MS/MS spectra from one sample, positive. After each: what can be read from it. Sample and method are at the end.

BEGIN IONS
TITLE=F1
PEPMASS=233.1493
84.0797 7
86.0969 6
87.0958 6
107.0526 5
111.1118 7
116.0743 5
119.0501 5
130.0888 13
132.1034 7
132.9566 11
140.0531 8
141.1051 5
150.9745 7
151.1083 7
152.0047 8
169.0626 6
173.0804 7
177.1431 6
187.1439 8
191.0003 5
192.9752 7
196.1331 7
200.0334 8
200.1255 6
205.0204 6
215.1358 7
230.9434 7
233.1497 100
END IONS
Best ion formula, uncertain: C10H21N2O4+. Elutes at 1.6 min.

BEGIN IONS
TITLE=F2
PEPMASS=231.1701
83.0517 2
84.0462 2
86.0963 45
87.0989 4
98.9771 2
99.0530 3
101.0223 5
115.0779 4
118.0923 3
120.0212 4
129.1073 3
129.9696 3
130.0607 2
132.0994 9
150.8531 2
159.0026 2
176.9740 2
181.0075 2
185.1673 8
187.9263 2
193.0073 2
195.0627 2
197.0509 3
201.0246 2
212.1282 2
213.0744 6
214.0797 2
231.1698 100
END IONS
C11H23N2O3+; most likely C11H22N2O3 as [M+H]+. No structure assigned. Elutes at 1.6 min.
Peak formulas, by exact mass: 231.1698 = C11H23N2O3+ precursor | 101.0223 = C4H5O3+ (C7H18N2 lost) | 86.0963 = C5H12N+ (C6H11NO3 lost)

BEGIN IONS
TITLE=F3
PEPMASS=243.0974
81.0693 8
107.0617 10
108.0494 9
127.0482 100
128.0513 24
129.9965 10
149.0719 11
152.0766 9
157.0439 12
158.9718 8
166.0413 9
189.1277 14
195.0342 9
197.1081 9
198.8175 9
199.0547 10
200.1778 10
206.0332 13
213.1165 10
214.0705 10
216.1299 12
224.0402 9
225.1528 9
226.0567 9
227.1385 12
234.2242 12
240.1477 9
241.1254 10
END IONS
Low-mass fragments fit 81.0693 C6H9+. Elutes at 1.6 min.

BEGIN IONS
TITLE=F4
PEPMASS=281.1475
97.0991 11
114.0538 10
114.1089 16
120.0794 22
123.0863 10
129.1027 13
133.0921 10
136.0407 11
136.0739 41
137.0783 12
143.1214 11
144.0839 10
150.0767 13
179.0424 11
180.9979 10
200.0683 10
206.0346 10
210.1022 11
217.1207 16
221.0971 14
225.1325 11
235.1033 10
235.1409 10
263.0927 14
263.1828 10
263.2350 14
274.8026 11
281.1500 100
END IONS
Mass differences fit CH2O2 to 235.1409. Low-mass fragments fit 129.1027 C6H13N2O+. Elutes at 1.7 min.

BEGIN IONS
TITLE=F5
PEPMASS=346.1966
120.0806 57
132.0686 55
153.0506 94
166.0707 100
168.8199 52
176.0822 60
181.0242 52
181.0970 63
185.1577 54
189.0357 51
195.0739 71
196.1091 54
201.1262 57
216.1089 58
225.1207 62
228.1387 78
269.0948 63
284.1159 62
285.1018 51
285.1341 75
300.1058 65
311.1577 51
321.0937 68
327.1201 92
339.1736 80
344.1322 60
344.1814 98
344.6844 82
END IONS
Composition C15H28N3O6+; not identified further. A better scan would help confirm this. Elutes at 1.7 min.

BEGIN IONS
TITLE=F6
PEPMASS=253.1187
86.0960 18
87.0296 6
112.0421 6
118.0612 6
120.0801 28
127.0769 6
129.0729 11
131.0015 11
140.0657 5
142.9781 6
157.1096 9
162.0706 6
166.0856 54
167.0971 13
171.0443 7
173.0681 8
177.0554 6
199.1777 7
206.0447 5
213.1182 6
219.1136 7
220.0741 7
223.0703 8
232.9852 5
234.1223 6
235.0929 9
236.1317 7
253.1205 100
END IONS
Low-mass fragments fit 120.0801 C8H10N+, 86.0960 C5H12N+. Tentative formulas, best first: C12H17N2O4+, score 0.18. Elutes at 1.7 min.

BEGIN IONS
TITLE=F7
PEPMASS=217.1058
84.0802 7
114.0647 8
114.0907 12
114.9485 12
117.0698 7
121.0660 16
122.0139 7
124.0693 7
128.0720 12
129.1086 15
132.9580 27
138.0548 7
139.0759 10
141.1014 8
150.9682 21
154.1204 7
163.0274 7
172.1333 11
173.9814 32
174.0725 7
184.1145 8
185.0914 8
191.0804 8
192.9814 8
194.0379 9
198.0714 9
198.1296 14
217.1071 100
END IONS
Low-mass fragments fit 138.0548 C7H8NO2+, 117.0698 C9H9+, 84.0802 C5H10N+. Elutes at 1.7 min.

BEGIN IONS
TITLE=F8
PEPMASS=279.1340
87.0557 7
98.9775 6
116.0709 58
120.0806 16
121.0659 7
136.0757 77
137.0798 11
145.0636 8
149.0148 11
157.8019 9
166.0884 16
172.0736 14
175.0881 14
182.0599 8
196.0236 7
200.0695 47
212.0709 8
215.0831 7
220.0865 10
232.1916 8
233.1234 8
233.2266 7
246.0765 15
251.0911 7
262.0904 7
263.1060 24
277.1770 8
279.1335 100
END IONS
C14H19N2O4+; most likely C14H18N2O4 as [M+H]+. No structure assigned. Elutes at 1.8 min.
Peak formulas, by exact mass: 279.1335 = C14H19N2O4+ precursor | 212.0709 = C13H10NO2+ (CH9NO2 lost) | 200.0695 = C12H10NO2+ (C2H9NO2 lost) | 182.0599 = C12H8NO+ (C2H11NO3 lost) | 145.0636 = C10H9O+ (C4H10N2O3 lost) | 136.0757 = C8H10NO+ (C6H9NO3 lost) | 120.0806 = C8H10N+ (C6H9NO4 lost) | 116.0709 = C5H10NO2+ (C9H9NO2 lost) | 87.0557 = C3H7N2O+ (C11H12O3 lost)
Candidates for C14H18N2O4 [M+H]+, with the chance of each: tyrosyl-proline, NC(Cc1ccc(O)cc1)C(=O)N1CCCC1C(=O)O: 0.19 | not listed: 0.81

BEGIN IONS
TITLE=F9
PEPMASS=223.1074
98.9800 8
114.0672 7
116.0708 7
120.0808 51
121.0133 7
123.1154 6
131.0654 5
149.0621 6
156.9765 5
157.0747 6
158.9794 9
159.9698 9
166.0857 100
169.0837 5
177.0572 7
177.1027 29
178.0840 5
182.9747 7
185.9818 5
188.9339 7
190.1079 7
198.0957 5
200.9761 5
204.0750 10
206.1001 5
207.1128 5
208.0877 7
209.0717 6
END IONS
Tentatively Glycyl-phenylalanine, NCC(=O)NC(Cc1ccccc1)C(=O)O or a related isomer (C11H14N2O3, [M+H]+). Elutes at 1.8 min.
Peak formulas, by exact mass: 177.1027 = C10H13N2O+ (CH2O2 lost) | 166.0857 = C9H12NO2+ (C2H3NO lost) | 120.0808 = C8H10N+ (C3H5NO3 lost) | 116.0708 = C5H10NO2+ (C6H5NO lost)
Candidates for C11H14N2O3 [M+H]+, with the chance of each: Glycyl-phenylalanine, NCC(=O)NC(Cc1ccccc1)C(=O)O: 0.58 | not listed: 0.42

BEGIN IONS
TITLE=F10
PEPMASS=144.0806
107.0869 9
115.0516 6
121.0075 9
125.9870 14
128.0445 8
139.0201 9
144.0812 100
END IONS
Best ion formula, uncertain: C10H10N+. May be an in-source fragment. Elutes at 1.8 min.

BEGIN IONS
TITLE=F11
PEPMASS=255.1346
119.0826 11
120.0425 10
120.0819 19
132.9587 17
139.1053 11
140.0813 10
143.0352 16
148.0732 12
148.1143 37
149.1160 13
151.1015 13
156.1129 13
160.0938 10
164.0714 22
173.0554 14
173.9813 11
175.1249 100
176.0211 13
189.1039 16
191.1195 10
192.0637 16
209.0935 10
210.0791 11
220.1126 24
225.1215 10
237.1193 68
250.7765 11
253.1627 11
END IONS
Composition C12H19N2O4+; not identified further. A better scan would help confirm this. Much of the strong signal is not assigned to this ion. Elutes at 1.8 min.

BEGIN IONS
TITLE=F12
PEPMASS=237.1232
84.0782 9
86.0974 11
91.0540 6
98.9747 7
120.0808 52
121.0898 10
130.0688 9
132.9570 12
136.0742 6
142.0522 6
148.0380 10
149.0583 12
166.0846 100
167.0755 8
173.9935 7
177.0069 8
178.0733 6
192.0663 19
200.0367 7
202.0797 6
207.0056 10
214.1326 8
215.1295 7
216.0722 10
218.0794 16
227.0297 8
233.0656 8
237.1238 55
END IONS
Composition C12H17N2O3+; not identified further. Elutes at 1.8 min.

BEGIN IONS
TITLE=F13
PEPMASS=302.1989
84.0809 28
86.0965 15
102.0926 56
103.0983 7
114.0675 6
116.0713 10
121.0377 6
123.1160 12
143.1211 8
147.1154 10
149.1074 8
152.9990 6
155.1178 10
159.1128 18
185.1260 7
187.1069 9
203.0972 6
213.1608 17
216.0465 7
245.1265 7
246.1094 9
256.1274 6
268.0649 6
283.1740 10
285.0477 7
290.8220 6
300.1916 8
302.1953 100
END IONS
Low-mass fragments fit 155.1178 C8H15N2O+, 149.1074 C9H13N2+, 123.1160 C9H15+, 86.0965 C5H12N+, 84.0809 C5H10N+. Elutes at 1.8 min.

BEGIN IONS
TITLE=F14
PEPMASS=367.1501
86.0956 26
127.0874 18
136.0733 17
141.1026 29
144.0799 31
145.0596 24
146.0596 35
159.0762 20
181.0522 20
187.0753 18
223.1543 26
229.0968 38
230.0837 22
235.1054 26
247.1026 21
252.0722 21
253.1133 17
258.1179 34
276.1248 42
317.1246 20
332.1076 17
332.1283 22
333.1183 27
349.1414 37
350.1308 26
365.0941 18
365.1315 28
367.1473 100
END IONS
Best ion formula, uncertain: C17H23N2O7+. This spectrum alone may not be enough to confirm it. Elutes at 1.8 min.

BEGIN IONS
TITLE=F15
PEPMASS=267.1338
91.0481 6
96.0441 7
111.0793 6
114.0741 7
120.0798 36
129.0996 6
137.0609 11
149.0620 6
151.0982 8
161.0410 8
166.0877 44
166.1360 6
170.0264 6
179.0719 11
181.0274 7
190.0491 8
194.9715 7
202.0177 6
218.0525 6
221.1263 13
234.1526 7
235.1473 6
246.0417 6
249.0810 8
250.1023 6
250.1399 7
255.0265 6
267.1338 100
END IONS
Best ion formula, uncertain: C13H19N2O4+. Elutes at 1.8 min.

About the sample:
Sample origin: Mus musculus
MS platform: maXis
Data set: CalTech murine model autism study
Keywords: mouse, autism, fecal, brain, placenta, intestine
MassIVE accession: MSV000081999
